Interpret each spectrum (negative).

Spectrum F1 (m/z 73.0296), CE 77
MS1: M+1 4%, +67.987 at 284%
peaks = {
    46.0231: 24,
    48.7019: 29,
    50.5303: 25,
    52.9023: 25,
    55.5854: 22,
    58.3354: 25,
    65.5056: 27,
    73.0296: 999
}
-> Ion formula probably C3H5O2-. A better scan would help confirm this. Observed at 421 s.

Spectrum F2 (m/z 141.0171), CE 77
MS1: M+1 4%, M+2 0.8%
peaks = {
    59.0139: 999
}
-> Ion formula probably C4H6NaO4-. Another ion of the same compound would help confirm this. Observed at 422 s.
Assigned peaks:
- 59.0139 C2H3O2- (loss of C2H3NaO2)

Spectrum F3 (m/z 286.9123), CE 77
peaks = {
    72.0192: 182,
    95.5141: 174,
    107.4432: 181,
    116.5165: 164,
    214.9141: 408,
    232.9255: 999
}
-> Reads as inorganic or metal-containing ion. A better scan would help confirm this. Observed at 422 s.

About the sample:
Organism or sample type: Escherichia coli
MS platform: Thermo Orbitrap Exploris 240
This injection: dose: 4x MIC; strain: clinical isolate; material: bacterial cell pellet; time: 4 h
Project: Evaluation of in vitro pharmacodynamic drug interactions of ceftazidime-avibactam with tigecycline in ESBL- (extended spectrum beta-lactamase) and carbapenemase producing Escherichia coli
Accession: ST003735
